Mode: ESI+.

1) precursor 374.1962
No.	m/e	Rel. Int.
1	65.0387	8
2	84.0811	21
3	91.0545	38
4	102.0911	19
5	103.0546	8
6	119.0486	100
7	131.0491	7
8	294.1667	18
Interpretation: Small ions: 103.0546 C8H7+, 102.0911 C5H12NO+, 91.0545 C7H7+, 84.0811 C5H10N+, 65.0387 C5H5+. RT = 248 s

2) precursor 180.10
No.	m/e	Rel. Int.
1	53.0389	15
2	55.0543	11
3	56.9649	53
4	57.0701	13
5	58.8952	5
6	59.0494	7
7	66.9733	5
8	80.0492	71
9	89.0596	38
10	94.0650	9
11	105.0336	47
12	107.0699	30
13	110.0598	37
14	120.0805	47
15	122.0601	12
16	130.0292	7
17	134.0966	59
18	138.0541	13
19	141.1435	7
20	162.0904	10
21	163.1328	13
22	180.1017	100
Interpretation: Small ions: 122.0601 C7H8NO+, 120.0805 C8H10N+, 110.0598 C6H8NO+, 107.0699 C4H11O3+, 94.0650 C6H8N+, 89.0596 C4H9O2+, 80.0492 C5H6N+, 59.0494 C3H7O+, 57.0701 C4H9+, 55.0543 C4H7+, 53.0389 C4H5+. RT = 243 s

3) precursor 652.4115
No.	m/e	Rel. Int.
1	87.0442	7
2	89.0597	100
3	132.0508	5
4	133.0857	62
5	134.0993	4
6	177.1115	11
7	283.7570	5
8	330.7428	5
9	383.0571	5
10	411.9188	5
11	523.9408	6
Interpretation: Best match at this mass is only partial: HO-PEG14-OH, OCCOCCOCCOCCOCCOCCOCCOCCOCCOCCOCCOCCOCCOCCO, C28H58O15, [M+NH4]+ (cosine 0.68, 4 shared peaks). Small ions: 133.0857 C6H13O3+, 89.0597 C4H9O2+, 87.0442 C4H7O2+. RT = 246 s

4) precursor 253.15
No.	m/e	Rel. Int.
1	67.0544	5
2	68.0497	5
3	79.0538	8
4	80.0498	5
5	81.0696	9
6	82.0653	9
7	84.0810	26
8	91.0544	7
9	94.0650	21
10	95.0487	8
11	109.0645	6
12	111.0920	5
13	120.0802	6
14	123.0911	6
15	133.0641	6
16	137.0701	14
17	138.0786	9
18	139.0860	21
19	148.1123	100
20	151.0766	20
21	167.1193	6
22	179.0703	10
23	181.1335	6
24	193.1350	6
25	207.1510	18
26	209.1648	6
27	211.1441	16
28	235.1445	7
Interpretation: Small ions: 148.1123 C10H14N+, 111.0920 C6H11N2+, 84.0810 C5H10N+, 82.0653 C5H8N+, 80.0498 C5H6N+, 68.0497 C4H6N+. RT = 246 s

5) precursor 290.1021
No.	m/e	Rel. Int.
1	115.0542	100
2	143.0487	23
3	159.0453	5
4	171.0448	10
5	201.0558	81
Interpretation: Small ions: 143.0487 C10H7O+, 115.0542 C9H7+. RT = 246 s

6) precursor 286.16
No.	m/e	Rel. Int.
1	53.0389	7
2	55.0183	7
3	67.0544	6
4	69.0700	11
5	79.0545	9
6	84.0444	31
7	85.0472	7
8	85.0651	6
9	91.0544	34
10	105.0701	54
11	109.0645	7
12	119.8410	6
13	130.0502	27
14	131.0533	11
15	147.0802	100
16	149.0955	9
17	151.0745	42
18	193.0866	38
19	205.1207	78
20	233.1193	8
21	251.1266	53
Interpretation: Small ions: 109.0645 C7H9O+, 105.0701 C8H9+, 91.0544 C7H7+, 85.0651 C5H9O+, 84.0444 C4H6NO+, 79.0545 C6H7+, 69.0700 C5H9+, 67.0544 C5H7+, 55.0183 C3H3O+, 53.0389 C4H5+. RT = 246 s

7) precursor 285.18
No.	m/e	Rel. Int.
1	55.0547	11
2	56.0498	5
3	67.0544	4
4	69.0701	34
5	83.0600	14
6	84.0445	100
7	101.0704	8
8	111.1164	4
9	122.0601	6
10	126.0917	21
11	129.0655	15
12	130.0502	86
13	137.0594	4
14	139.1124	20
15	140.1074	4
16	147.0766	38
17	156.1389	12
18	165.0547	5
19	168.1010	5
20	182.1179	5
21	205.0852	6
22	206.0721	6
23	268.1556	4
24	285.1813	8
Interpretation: Small ions: 147.0766 C5H11N2O3+, 130.0502 C5H8NO3+, 129.0655 C5H9N2O2+, 126.0917 C7H12NO+, 122.0601 C7H8NO+, 84.0445 C4H6NO+, 83.0600 C4H7N2+, 69.0701 C5H9+, 56.0498 C3H6N+, 55.0547 C4H7+. RT = 241 s

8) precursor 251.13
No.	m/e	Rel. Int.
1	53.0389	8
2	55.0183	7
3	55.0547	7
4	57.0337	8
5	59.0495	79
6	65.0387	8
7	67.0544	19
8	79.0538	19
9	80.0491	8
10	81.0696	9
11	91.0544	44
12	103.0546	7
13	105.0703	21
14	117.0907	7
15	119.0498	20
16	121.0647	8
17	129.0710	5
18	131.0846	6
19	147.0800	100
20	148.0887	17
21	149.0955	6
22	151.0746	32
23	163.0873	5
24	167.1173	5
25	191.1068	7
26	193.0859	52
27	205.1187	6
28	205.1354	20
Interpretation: Small ions: 117.0907 C6H13O2+, 105.0703 C8H9+, 103.0546 C8H7+, 91.0544 C7H7+, 81.0696 C6H9+, 80.0491 C5H6N+, 79.0538 C6H7+, 67.0544 C5H7+, 65.0387 C5H5+, 59.0495 C3H7O+, 57.0337 C3H5O+, 55.0547 C4H7+, 55.0183 C3H3O+, 53.0389 C4H5+. RT = 246 s

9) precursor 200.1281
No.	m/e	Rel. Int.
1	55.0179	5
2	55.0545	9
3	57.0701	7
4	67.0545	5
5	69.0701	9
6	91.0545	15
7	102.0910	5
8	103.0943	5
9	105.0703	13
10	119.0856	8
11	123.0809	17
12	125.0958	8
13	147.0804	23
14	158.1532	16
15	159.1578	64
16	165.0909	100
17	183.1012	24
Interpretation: Small ions: 125.0958 C8H13O+, 123.0809 C8H11O+, 102.0910 C5H12NO+, 69.0701 C5H9+, 67.0545 C5H7+, 57.0701 C4H9+, 55.0545 C4H7+, 55.0179 C3H3O+. RT = 242 s

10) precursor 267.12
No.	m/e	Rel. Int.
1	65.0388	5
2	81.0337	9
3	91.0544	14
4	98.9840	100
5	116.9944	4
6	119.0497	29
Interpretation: Small ions: 91.0544 C7H7+, 81.0337 C5H5O+. RT = 245 s

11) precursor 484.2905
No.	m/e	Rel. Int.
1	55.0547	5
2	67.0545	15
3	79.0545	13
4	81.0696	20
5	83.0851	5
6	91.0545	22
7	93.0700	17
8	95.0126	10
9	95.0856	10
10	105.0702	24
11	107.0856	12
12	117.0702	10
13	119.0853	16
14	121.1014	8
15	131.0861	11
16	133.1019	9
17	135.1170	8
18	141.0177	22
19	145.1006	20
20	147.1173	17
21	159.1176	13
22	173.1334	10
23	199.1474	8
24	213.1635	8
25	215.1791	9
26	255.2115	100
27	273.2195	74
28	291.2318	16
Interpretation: Small ions: 147.1173 C11H15+, 135.1170 C10H15+, 121.1014 C9H13+, 119.0853 C9H11+, 117.0702 C9H9+, 107.0856 C8H11+, 105.0702 C8H9+, 95.0856 C7H11+, 95.0126 C5H3O2+, 93.0700 C7H9+, 91.0545 C7H7+, 81.0696 C6H9+, 79.0545 C6H7+, 67.0545 C5H7+. RT = 244 s

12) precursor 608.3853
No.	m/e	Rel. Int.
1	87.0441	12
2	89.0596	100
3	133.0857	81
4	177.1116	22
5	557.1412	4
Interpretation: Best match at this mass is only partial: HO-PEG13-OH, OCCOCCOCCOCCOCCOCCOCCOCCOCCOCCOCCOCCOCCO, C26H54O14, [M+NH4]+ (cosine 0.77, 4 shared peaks). Small ions: 133.0857 C6H13O3+, 89.0596 C4H9O2+, 87.0441 C4H7O2+. RT = 240 s

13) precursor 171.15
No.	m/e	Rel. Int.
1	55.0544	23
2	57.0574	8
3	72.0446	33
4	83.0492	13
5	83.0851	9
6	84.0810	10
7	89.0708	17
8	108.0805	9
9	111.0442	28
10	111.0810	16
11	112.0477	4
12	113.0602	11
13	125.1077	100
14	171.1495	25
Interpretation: Small ions: 125.1077 C7H13N2+, 89.0708 C3H9N2O+, 84.0810 C5H10N+, 83.0851 C6H11+, 83.0492 C5H7O+, 72.0446 C3H6NO+, 55.0544 C4H7+. RT = 245 s

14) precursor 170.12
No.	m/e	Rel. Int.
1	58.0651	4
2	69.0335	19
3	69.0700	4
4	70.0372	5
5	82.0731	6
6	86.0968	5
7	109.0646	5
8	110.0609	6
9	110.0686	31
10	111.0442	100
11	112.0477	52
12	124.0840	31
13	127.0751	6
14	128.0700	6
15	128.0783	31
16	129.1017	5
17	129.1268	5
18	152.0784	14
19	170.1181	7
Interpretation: Unknown. RT = 243 s

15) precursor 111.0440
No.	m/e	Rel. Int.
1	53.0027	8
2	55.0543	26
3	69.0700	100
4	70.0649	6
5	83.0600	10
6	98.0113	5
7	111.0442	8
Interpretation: Small ions: 55.0543 C4H7+. RT = 240 s

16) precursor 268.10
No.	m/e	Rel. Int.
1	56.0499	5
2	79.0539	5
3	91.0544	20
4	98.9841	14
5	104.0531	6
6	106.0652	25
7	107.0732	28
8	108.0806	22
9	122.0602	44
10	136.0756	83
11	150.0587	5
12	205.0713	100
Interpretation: Small ions: 136.0756 C8H10NO+, 122.0602 C7H8NO+, 108.0806 C7H10N+, 106.0652 C7H8N+, 91.0544 C7H7+, 79.0539 C6H7+. RT = 245 s

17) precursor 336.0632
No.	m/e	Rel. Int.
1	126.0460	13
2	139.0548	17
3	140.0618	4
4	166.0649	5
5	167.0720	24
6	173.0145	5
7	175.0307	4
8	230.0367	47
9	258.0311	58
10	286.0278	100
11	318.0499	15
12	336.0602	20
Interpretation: Likely calcium adduct ion: CaC17H16N2OS+. RT = 240 s

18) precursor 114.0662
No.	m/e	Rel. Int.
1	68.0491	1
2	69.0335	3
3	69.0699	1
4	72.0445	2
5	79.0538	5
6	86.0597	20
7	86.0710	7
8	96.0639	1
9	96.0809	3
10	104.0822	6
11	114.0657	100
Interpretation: Small ions: 86.0710 C3H8N3+, 86.0597 C4H8NO+, 72.0445 C3H6NO+, 69.0699 C5H9+, 69.0335 C4H5O+, 68.0491 C4H6N+. RT = 241 s

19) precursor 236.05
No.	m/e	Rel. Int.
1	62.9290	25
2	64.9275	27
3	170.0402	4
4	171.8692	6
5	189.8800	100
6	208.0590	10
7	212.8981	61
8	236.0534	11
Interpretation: Reads as inorganic or metal-containing ion. RT = 248 s

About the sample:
Species: Homo sapiens
Acquired on: Q Exactive
Sample: material: urine; smoking: ExSmoker; clinical group: resistant hypertension patients; method: pHILIC, Q Exactive, positive mode MS/MS; extract: chloroform/methanol/water (1:3:1)
Project: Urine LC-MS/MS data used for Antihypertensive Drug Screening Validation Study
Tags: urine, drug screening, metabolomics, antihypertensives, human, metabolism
